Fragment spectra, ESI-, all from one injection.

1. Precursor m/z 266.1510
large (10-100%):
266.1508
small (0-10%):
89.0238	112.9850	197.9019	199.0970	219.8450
Composition C13H20N3O3-; not identified further. A better scan would help confirm this. Collision energy 10.

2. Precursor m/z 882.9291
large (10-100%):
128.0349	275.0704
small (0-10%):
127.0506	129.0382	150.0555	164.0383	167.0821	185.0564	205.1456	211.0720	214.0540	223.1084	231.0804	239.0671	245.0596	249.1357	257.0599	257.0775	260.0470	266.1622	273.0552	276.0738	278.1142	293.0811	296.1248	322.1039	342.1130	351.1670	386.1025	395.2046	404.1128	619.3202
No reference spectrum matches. Formula: undetermined. Low-mass fragments fit 167.0821 C8H11N2O2-, 128.0349 C5H6NO3-. Collision energy 30.

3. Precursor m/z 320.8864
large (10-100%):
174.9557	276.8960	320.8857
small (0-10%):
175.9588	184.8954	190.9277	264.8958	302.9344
Likely inorganic or metal-containing ion. Collision energy 10.

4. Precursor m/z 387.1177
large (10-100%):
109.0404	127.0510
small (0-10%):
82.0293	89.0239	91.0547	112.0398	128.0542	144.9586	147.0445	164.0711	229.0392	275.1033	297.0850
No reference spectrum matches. Formula: undetermined. Low-mass fragments fit 127.0510 C5H7N2O2-, 112.0398 C5H6NO2-, 109.0404 C5H5N2O-. Collision energy 50.

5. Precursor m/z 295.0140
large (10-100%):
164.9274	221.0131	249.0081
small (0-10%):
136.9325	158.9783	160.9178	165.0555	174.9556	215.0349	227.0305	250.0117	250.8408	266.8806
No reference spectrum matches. Formula: undetermined. Mass differences fit CH2O2 to 249.0081, C2H2O3 to 221.0131. Collision energy 25.

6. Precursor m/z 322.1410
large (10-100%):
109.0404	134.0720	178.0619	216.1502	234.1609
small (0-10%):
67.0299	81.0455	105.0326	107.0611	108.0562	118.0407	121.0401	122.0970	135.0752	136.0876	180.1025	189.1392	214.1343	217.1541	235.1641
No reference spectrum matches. Candidate ion formulas, none certain: C15H20N3O5- (score 0.68, explains 90%). Top candidate: [M-H]- of C15H21N3O5. Assuming C15H20N3O5-: fragment formulas: 234.1609 C13H20N3O-, 216.1502 C13H18N3-, 178.0619 C8H8N3O2-, 134.0720 C7H8N3-, 118.0407 C6H4N3-, 109.0404 C5H5N2O-, 107.0611 C6H7N2-. Collision energy 30.

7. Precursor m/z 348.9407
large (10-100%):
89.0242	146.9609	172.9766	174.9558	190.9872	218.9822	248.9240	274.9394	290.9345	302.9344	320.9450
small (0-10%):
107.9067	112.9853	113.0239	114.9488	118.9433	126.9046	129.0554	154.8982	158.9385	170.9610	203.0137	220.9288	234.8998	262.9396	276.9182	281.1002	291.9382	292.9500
Likely inorganic or metal-containing ion. Collision energy 30.

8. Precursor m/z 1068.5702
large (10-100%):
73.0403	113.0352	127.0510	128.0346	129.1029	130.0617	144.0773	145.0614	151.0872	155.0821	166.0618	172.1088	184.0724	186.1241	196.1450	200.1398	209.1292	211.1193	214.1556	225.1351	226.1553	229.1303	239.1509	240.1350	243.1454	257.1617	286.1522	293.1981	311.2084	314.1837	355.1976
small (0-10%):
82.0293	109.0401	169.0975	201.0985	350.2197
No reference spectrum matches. Formula: undetermined. Low-mass fragments fit 172.1088 C7H14N3O2-, 155.0821 C7H11N2O2-, 151.0872 C8H11N2O-, 145.0614 C5H9N2O3-, 144.0773 C5H10N3O2-, 129.1029 C6H13N2O-, 128.0346 C5H6NO3-, 127.0510 C5H7N2O2-, 113.0352 C4H5N2O2-, 109.0401 C5H5N2O-, 82.0293 C4H4NO-, 73.0403 C2H5N2O-. Collision energy 50.

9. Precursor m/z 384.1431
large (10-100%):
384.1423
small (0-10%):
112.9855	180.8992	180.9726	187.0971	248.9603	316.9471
Composition C14H27NO9P-; not identified further. A better scan would help confirm this. Collision energy 10.

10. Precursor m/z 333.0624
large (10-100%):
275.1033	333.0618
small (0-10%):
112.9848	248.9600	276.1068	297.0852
Tentative composition C14H13ClF3N2O2-. Collision energy 10.

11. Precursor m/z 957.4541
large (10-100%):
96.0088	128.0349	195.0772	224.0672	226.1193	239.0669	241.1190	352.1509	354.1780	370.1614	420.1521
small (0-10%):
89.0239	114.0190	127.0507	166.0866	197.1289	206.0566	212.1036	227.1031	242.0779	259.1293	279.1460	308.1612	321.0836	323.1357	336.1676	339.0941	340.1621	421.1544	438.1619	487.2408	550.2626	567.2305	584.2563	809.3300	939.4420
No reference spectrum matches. Formula: undetermined. Low-mass fragments fit 128.0349 C5H6NO3-, 127.0507 C5H7N2O2-, 96.0088 C4H2NO2-. Collision energy 30.

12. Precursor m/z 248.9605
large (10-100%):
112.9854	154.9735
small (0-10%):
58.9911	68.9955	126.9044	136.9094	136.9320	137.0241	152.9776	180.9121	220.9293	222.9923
Likely inorganic or metal-containing ion. Collision energy 20.

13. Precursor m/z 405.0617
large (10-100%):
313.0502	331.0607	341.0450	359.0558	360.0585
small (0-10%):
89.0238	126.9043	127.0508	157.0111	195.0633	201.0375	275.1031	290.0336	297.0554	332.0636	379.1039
Tentative composition C22H13O8-. Collision energy 30.
Peaks: 331.0607 C20H11O5-; 359.0558 C21H11O6-

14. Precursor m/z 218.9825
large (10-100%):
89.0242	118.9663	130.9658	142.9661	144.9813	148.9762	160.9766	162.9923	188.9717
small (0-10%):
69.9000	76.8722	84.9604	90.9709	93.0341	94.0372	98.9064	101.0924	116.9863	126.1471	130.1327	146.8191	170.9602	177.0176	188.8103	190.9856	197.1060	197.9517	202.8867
Likely inorganic or metal-containing ion. Collision energy 50.

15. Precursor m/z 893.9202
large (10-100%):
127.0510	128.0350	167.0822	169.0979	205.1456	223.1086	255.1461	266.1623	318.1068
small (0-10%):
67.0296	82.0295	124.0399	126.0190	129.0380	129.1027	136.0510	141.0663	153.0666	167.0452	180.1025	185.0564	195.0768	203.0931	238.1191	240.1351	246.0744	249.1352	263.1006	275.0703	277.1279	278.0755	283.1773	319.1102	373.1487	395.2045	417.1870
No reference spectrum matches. Formula: undetermined. Low-mass fragments fit 169.0979 C8H13N2O2-, 167.0822 C8H11N2O2-, 153.0666 C7H9N2O2-, 128.0350 C5H6NO3-, 127.0510 C5H7N2O2-, 124.0399 C6H6NO2-, 82.0295 C4H4NO-. Collision energy 50.

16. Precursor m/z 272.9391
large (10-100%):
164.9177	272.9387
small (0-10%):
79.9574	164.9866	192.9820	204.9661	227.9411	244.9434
Likely inorganic or metal-containing ion. Collision energy 20.

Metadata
Organism listed for the study: Homo sapiens
Project: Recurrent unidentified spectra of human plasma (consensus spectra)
